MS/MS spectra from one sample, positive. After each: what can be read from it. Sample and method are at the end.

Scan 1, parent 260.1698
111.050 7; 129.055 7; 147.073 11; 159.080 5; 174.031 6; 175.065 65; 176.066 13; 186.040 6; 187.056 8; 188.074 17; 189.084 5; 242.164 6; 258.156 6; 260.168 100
Reads as calcium adduct ion (CaC15H26N+). This scan alone may not settle the call. Eluted at 8.3 min.

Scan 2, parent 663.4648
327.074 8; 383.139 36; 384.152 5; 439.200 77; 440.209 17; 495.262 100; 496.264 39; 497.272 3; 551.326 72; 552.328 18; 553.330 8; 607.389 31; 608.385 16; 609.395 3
[M+H]+ of C42H63O4P, probably Tris(2,4-di-tert-butylphenyl)phosphate, CC(C)(C)c1ccc(OP(=O)(Oc2ccc(C(C)(C)C)cc2C(C)(C)C)Oc2ccc(C(C)(C)C)cc2C(C)(C)C)c(C(C)(C)C)c1. Class: Organic phosphoric acids and derivatives. Eluted at 7.5 min.
Fragment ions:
  607.389 = C38H56O4P+ (loss of C4H8)
  551.326 = C34H48O4P+
  495.262 = C30H40O4P+
  439.200 = C26H32O4P+
  383.139 = C22H24O4P+
Possible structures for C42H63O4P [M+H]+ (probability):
  Tris(2,4-di-tert-butylphenyl)phosphate, CC(C)(C)c1ccc(OP(=O)(Oc2ccc(C(C)(C)C)cc2C(C)(C)C)Oc2ccc(C(C)(C)C)cc2C(C)(C)C)c(C(C)(C)C)c1 83%
  not listed 17%

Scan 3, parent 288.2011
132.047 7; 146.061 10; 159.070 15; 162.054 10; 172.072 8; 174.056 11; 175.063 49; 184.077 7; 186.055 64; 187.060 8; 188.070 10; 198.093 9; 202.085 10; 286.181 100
Reads as calcium adduct ion (CaC17H30N+). Eluted at 8.5 min.

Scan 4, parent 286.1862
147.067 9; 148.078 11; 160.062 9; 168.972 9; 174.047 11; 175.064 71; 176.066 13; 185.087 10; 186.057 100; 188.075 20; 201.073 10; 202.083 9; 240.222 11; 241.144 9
Reads as calcium adduct ion (CaC17H28N+). This scan alone may not settle the call. Eluted at 8.5 min.

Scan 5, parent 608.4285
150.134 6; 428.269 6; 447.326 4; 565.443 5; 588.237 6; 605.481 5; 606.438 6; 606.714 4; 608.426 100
Tentative composition C36H60NNaO3P+. Another ion of the same compound would help confirm this. Eluted at 8.1 min.

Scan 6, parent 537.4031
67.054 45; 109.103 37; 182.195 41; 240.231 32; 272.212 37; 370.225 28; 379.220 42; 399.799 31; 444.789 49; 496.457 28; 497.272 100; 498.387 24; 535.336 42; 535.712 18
Tentative composition C27H58N2O6P+. Eluted at 7.4 min.

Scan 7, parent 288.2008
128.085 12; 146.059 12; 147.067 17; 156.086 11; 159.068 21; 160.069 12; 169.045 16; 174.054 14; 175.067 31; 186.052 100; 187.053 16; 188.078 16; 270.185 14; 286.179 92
Tentative composition C18H26NO2+. Eluted at 7.9 min.

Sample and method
Source: Pseudomonas aeruginosa
MS platform: microTOF LC
Preparation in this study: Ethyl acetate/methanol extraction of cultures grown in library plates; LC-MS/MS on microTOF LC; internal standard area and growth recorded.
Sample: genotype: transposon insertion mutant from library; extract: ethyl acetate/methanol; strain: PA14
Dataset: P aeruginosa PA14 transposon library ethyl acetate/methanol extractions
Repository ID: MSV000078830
